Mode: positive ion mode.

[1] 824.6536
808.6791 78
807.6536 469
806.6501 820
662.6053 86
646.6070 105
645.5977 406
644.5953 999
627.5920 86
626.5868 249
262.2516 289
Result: Ion formula probably C48H90NO9+. This scan alone may not settle the call. Estimated probability 0.59. Observed at 18.6 min.
Fragment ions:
- 806.6501 C48H88NO8+
- 662.6053 C42H80NO4+
- 646.6070 C42H80NO3+
- 644.5953 C42H78NO3+
- 626.5868 C42H76NO2+
- 262.2516 C18H32N+

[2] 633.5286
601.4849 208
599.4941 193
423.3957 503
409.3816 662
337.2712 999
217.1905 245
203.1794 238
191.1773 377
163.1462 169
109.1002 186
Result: Unassigned. Observed at 19.1 min.

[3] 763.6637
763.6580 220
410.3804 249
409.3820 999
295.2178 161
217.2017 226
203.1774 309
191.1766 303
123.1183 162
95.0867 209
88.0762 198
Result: Small ions: 123.1183 C9H15+, 95.0867 C7H11+, 88.0762 C4H10NO+. Observed at 19.1 min.

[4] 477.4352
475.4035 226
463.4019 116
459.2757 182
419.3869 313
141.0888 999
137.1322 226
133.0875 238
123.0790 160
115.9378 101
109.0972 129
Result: Ion formula probably C30H57N2O2+. This ion alone may not settle the call. Some main peaks are unassigned, so the spectrum may be mixed. Observed at 19.5 min.

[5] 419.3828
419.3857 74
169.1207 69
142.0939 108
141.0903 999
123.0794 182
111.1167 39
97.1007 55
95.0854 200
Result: Ion formula probably C28H51O2+. This scan alone may not settle the call. Estimated probability 0.69. Observed at 19.5 min.
Fragment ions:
- 419.3857 C28H51O2+ precursor
- 169.1207 C10H17O2+
- 141.0903 C8H13O2+
- 123.0794 C8H11O+
- 97.1007 C7H13+
- 95.0854 C7H11+
Candidates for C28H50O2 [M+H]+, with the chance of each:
- [(Z)-octadec-9-enyl] 3-cyclohexyl-2-methylprop-2-enoate, CCCCCCCCC=CCCCCCCCCOC(=O)C(C)=CC1CCCCC1 (0.10)
- CCCCCCCCC=CCCCCCCCCOC(=O)C1C(C=C(C)C)C1(C)C (in silico) (0.06)
- none of these (0.84)

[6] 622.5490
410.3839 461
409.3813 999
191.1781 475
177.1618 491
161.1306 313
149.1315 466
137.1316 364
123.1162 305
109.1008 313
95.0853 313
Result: Ranked ion formulas (unconfirmed): C42H72NO2+ (score 0.13, explains 94%). Observed at 18.7 min.

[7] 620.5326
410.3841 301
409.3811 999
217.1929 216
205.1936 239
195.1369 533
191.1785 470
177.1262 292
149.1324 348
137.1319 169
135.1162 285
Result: Ranked ion formulas (unconfirmed): C42H70NO2+ (score 0.09, explains 94%). Observed at 19.3 min.

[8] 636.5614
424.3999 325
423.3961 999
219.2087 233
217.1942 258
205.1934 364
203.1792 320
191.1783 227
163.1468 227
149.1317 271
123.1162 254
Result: Unknown. Observed at 18.7 min.

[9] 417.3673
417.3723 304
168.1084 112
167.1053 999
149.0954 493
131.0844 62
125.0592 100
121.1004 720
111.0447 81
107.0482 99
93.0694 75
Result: Ion formula probably C28H49O2+. Estimated probability 0.53. Observed at 18.9 min.
Fragment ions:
- 417.3723 C28H49O2+ precursor
- 167.1053 C10H15O2+
- 149.0954 C10H13O+
- 131.0844 C10H11+
- 125.0592 C7H9O2+
- 121.1004 C9H13+
- 111.0447 C6H7O2+
- 107.0482 C7H7O+
- 93.0694 C7H9+

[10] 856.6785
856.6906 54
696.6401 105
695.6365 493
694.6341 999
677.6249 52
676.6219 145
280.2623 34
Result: C49H94NO10+; most likely C49H93NO10 as [M+H]+. No structure assigned. Estimated probability 0.81. Observed at 18.6 min.
Fragment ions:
- 856.6906 C49H94NO10+ precursor
- 694.6341 C43H84NO5+
- 676.6219 C43H82NO4+
Candidates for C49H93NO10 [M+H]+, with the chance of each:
- gracilarioside, CCCCCCCCCCCCCCCCCCCCCCCC(O)C(=O)NC(COC1OC(CO)C(O)C(O)C1O)C(O)C(O)CC=CCCCCC1CC1CCCC (0.06)
- none of these (0.94)

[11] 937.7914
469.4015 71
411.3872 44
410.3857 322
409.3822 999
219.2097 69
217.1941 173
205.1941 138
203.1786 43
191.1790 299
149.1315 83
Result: Ion formula probably C64H105O4+. Estimated probability 0.53. Observed at 19.3 min.
Fragment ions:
- 469.4015 C32H53O2+
- 409.3822 C30H49+
- 219.2097 C16H27+
- 217.1941 C16H25+
- 205.1941 C15H25+
- 203.1786 C15H23+
- 191.1790 C14H23+
- 149.1315 C11H17+
Candidates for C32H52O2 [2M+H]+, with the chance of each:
- CC(=O)OC1CCC2(C)C(CCC3(C)C2CC=C2C4C(C)C(C)CCC4(C)CCC23C)C1(C)C (0.09)
- beta-amyrin acetate, CC(=O)OC1CCC2(C)C(CCC3(C)C2CC=C2C4CC(C)(C)CCC4(C)CCC23C)C1(C)C (0.06)
- none of these (0.85)

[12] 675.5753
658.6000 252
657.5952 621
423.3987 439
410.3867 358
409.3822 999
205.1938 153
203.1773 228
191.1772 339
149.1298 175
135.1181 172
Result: Small ions: 135.1181 C10H15+. Observed at 18.7 min.

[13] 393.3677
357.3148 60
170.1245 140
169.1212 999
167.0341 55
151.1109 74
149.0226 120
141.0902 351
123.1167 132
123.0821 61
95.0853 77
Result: Ion formula probably C26H49O2+. This scan alone may not settle the call. Estimated probability 0.70. Observed at 19.3 min.
Fragment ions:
- 169.1212 C10H17O2+
- 151.1109 C10H15O+
- 141.0902 C8H13O2+
- 123.1167 C9H15+
- 123.0821 C8H11O+
- 95.0853 C7H11+

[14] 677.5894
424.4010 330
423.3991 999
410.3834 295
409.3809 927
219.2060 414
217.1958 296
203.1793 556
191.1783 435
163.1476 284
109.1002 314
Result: Unknown. Observed at 18.7 min.

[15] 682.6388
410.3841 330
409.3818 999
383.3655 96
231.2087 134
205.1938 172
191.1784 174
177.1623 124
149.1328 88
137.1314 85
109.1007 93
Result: Small ions: 149.1328 C11H17+. Observed at 19.1 min.

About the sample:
Acquired on: Maxis II q-TOF
Preparation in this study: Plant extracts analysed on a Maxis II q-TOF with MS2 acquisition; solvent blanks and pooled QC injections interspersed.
Run type: pooled QC
Dataset: Various plant parts
